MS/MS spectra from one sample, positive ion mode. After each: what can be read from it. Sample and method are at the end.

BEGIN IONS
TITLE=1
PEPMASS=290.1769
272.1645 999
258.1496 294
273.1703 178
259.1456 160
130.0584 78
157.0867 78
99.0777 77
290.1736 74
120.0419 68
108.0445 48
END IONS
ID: Best ion formula, uncertain: C17H24NO3+. Observed at 22.4 min.
Assigned peaks: m/z 108.0445 C6H6NO+ loss of C11H18O2; m/z 272.1645 C17H22NO2+ loss of H2O; m/z 290.1736 C17H24NO3+ precursor

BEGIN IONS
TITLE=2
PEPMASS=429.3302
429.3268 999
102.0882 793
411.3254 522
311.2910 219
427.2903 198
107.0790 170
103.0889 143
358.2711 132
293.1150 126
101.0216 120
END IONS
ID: No annotation. Observed at 23.5 min.

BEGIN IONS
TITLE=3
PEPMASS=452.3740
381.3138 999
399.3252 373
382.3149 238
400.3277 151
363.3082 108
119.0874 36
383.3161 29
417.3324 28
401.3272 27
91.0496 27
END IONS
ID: Best ion formula, uncertain: C27H50NO4+. Observed at 22.1 min.
Assigned peaks: m/z 381.3138 C27H41O+ loss of H9NO3; m/z 399.3252 C27H43O2+ loss of 2 H2O + NH3
Possible structures for C27H46O4 [M+NH4]+ (probability): 7alpha,12alpha,24-trihydroxy-5beta-cholestan-3-one, CC(C)C(O)CCC(C)C1CCC2C3C(O)CC4CC(=O)CCC4(C)C3CC(O)C12C: 0.04; 5alpha-Cholest-25-ene-3alpha,7alpha,12alpha,26-tetrol, CC(=CO)CCCC(C)C1CCC2C3C(O)CC4CC(O)CCC4(C)C3CC(O)C12C: 0.04; 3alpha,12alpha,25-Trihydroxy-5beta-cholestan-7-one, CC(CCCC(C)(C)O)C1CCC2C3C(=O)CC4CC(O)CCC4(C)C3CC(O)C12C: 0.03; not listed: 0.89

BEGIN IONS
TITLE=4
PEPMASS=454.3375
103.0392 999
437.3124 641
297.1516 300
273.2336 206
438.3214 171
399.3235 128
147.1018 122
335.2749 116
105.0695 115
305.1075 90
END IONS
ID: Low-mass fragments fit 147.1018 C7H15O3+, 105.0695 C8H9+, 103.0392 C4H7O3+. Observed at 23.6 min.

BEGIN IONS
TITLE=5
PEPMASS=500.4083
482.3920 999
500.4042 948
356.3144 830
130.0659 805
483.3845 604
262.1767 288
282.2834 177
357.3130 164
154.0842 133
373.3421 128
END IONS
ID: Mass differences fit H2O to 482.3920. Observed at 22.2 min.

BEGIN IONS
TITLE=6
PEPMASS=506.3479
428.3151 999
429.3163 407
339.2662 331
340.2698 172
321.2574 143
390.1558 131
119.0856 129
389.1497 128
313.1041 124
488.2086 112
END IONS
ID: Best ion formula, uncertain: C29H48NO6+. Class: Steroids and steroid derivatives. Observed at 23.4 min.
Assigned peaks: m/z 119.0856 C9H11+; m/z 339.2662 C24H35O+ loss of C5H13NO5; m/z 428.3151 C27H42NO3+ loss of C2H6O3

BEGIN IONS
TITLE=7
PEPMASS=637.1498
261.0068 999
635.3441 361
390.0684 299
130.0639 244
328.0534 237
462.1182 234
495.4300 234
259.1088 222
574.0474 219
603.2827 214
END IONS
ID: Low-mass fragments fit 130.0639 C9H8N+. Commonly read as 130.0639 (indole methylene), though other structures fit. Observed at 22.4 min.

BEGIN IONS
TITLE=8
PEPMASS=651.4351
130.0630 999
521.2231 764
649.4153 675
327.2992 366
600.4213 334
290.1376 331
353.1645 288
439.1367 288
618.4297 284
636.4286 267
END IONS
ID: Best ion formula, uncertain: C32H60N4NaO8+. This ion alone may not settle the call. Observed at 22.3 min.

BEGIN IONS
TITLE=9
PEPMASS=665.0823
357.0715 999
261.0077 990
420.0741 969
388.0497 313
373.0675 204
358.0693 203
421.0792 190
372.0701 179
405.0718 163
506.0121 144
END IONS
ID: Unassigned. Observed at 22.0 min.

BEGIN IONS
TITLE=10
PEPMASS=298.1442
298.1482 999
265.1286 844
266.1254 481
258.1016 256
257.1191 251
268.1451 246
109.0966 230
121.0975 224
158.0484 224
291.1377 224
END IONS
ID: No confident match or formula. Observed at 22.3 min.

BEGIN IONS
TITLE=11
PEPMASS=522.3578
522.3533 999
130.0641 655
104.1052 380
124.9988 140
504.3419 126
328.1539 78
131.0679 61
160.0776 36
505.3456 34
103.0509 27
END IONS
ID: Mass differences fit H2O to 504.3419. Low-mass fragments fit 130.0641 C9H8N+. Commonly read as 130.0641 (indole methylene), though other structures fit. Observed at 23.1 min.

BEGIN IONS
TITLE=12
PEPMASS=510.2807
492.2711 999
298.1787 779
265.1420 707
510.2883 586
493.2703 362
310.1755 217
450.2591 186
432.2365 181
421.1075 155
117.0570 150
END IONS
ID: Ranked ion formulas (unconfirmed): C25H40N3O8+ (score 0.19, explains 68%). Observed at 22.6 min.

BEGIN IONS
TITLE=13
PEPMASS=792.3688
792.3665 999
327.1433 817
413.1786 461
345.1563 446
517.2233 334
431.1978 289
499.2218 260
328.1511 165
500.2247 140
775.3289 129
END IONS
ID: Best ion formula, uncertain: C38H50N9O10+. Observed at 22.1 min.

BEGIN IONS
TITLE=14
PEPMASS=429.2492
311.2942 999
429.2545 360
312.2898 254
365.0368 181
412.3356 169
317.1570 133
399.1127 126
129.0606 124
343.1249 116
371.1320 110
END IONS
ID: Unknown. Observed at 22.9 min.

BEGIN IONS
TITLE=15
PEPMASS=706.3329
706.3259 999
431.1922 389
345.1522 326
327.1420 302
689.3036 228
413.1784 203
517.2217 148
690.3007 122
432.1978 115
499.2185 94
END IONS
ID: Mass differences fit NH3 to 689.3036. Ranked ion formulas (unconfirmed): C36H49N3NaO10+ (score 0.18, explains 95%). Observed at 22.8 min.

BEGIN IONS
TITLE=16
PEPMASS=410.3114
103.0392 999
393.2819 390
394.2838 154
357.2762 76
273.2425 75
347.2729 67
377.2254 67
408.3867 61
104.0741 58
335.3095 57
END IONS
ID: Mass differences fit NH3 to 393.2819. Ranked ion formulas (unconfirmed): C20H44NO7+ (score 0.62, explains 39%). The first would be C20H40O7 as [M+NH4]+. If C20H44NO7+: fragments: 393.2819 C20H41O7+, 273.2425 C16H33O3+, 103.0392 C4H7O3+. Observed at 23.6 min.

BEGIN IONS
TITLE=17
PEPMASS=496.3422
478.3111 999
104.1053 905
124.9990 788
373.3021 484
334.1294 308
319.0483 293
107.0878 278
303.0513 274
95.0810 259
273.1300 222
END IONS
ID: Best ion formula, uncertain: C24H51NO7P+. This spectrum alone may not be enough to confirm it. Observed at 22.5 min.

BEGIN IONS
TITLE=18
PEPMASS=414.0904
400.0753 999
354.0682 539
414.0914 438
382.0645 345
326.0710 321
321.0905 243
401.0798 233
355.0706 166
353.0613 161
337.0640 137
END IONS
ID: Best ion formula, uncertain: C22H18ClFNO4+. Observed at 22.1 min.
Assigned peaks: m/z 321.0905 C20H14FO3+ loss of C2H4ClNO; m/z 337.0640 C17H15ClFO4+ loss of C5H3N; m/z 353.0613 C20H13ClFNO2+•; m/z 354.0682 C20H14ClFNO2+ loss of C2H4O2; m/z 382.0645 C21H14ClFNO3+ loss of CH4O; m/z 400.0753 C21H16ClFNO4+ loss of CH2; m/z 414.0914 C22H18ClFNO4+ precursor

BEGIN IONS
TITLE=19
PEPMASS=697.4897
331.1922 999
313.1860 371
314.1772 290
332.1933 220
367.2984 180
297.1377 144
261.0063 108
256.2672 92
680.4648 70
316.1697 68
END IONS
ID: Ranked ion formulas (unconfirmed): C40H65N4O6+ (score 0.13, explains 77%). Observed at 22.6 min.

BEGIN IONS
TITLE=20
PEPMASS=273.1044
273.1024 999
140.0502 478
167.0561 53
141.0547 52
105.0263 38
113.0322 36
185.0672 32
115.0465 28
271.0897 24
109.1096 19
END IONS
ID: Best ion formula, uncertain: C18H13N2O+. A better scan would help confirm this. Observed at 22.0 min.

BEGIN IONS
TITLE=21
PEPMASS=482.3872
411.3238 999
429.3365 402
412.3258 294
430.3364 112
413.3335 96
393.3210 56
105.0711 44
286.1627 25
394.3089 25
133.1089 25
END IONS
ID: [M+NH4]+ of C28H48O5; a weak lead is CC(CCCC(C)C1CCC2C3C(O)CC4CC(O)CCC4(C)C3CC(O)C12C)CC(=O)O or something close to it. Class: Steroids and steroid derivatives. Observed at 22.6 min.
Assigned peaks: m/z 411.3238 C28H43O2+ loss of H9NO3; m/z 429.3365 C28H45O3+ loss of 2 H2O + NH3
Possible structures for C28H48O5 [M+NH4]+ (probability): CC(CCC(C)C1CCC2C3C(O)CC4CC(O)CCC4(C)C3CC(O)C12C)C(C)C(=O)O: 0.06; CCCCC1(O)CC2CC(O)CCC2(C)C2CC(O)C3(C)C(C(C)CCC(=O)O)CCC3C21: 0.05; CC(CCCC(C)C1CCC2C3C(O)CC4CC(O)CCC4(C)C3CC(O)C12C)CC(=O)O: 0.03; not listed: 0.86

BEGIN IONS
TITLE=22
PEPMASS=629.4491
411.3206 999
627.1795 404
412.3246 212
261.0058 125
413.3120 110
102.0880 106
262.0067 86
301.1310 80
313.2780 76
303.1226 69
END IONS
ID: [M+H]+ of C32H60N4O8; probably CC(C)CCCCCCCCCCC(=O)N(O)CCCCCNC(=O)CCC(=O)N(O)CCCCCNC(=O)CCC(=O)O or a near isomer. Class: Fatty Acyls. Observed at 22.3 min.
Assigned peaks: m/z 301.1310 C20H17N2O+; m/z 411.3206 C23H43N2O4+; m/z 413.3120 C21H41N4O4+
Possible structures for C32H60N4O8 [M+H]+ (probability): CC(C)CCCCCCCCCCC(=O)N(O)CCCCCNC(=O)CCC(=O)N(O)CCCCCNC(=O)CCC(=O)O: 0.26; CCCCCCCCCCCCCC(=O)N(O)CCCCCNC(=O)CCC(=O)N(O)CCCCCNC(=O)CCC(=O)O (in silico): 0.07; not listed: 0.67

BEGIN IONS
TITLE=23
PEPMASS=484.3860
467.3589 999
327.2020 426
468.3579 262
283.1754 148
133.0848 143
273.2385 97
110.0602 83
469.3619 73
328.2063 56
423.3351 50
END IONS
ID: Low-mass fragments fit 110.0602 C6H8NO+. Ranked ion formulas (unconfirmed): C23H55N3O5P+ (score 0.16, explains 68%). Observed at 23.5 min.

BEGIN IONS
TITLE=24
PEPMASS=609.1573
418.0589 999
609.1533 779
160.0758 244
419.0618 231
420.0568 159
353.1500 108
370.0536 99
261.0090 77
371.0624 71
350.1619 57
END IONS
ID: Ranked ion formulas (unconfirmed): C26H29N2O15+ (score 0.21, explains 90%). Observed at 22.0 min.

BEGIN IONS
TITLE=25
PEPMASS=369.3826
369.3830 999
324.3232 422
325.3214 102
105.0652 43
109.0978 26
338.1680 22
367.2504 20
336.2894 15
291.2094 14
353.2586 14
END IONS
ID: [M+H]+ of C23H48N2O; a weak lead is Stearamidopropyl dimethylamine, CCCCCCCCCCCCCCCCCC(=O)NCCCN(C)C or something close to it. A better scan would help confirm this. Observed at 22.2 min.
Assigned peaks: m/z 324.3232 C21H42NO+ loss of C2H7N; m/z 325.3214 C20H41N2O+ loss of C3H8; m/z 369.3830 C23H49N2O+ precursor
Possible structures for C23H48N2O [M+H]+ (probability): Stearamidopropyl dimethylamine, CCCCCCCCCCCCCCCCCC(=O)NCCCN(C)C: 0.59; not listed: 0.41

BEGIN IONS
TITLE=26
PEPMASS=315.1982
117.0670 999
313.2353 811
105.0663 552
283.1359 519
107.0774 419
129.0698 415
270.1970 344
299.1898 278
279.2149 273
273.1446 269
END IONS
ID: Unknown. Observed at 22.0 min.

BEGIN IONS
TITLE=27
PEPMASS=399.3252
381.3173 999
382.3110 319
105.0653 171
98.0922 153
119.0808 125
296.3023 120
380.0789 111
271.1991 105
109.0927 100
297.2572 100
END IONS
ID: Best ion formula, uncertain: C27H43O2+. Observed at 22.7 min.

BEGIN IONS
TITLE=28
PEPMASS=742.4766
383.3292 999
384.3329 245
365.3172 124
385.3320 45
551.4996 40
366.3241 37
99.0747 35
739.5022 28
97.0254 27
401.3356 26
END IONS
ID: Ion C39H68NO12+, likely [M+NH4]+ of C39H64O12; structure open. Class: Steroids and steroid derivatives. Observed at 23.1 min.
Assigned peaks: m/z 365.3172 C27H41+; m/z 383.3292 C27H43O+
Possible structures for C39H64O12 [M+NH4]+ (probability): 1-Hydroxyvitamin D3 cellobioside, C=C1C(=CC=C2CCCC3(C)C2CCC3C(C)CCCC(C)C)CC(OC2OC(CO)C(OC3OC(CO)C(O)C(O)C3O)C(O)C2O)CC1O: 0.24; not listed: 0.76

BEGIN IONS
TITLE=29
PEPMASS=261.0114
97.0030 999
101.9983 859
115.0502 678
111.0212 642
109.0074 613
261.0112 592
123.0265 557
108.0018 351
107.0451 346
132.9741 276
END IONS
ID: Not annotated. Observed at 23.6 min.

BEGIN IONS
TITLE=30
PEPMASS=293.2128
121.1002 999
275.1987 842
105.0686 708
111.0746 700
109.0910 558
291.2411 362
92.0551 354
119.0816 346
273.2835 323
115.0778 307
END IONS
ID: Ranked ion formulas (unconfirmed): C18H29O3+ (score 0.33, explains 22%). Observed at 22.6 min.

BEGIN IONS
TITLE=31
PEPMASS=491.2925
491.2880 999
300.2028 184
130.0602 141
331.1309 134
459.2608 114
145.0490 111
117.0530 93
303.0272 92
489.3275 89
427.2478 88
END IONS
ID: Mass differences fit CH4O to 459.2608. Low-mass fragments fit 117.0530 C5H9O3+. Observed at 22.4 min.

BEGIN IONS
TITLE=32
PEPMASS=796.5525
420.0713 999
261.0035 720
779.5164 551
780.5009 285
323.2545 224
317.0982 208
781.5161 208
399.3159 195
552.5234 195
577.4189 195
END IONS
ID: Mass differences fit NH3 to 779.5164. Observed at 23.4 min.

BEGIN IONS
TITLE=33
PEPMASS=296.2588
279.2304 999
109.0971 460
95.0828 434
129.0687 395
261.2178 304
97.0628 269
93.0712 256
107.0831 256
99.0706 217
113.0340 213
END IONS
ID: The ion is C18H34NO2+. Much of the strong signal is not assigned to this ion. Observed at 23.0 min.

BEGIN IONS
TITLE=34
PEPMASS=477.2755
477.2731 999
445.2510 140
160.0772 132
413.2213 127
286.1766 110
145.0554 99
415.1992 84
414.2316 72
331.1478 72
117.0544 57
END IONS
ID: Low-mass fragments fit 117.0544 C5H9O3+. Observed at 21.9 min.

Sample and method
Species: Paracoccus homiensis
Acquired on: micrOTOF-Q II
Medium: A1 liquid medium
Material: bacterial culture extract
Method: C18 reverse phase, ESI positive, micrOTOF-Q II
Extract: ethyl acetate
Insecticidal activity class: C
Project: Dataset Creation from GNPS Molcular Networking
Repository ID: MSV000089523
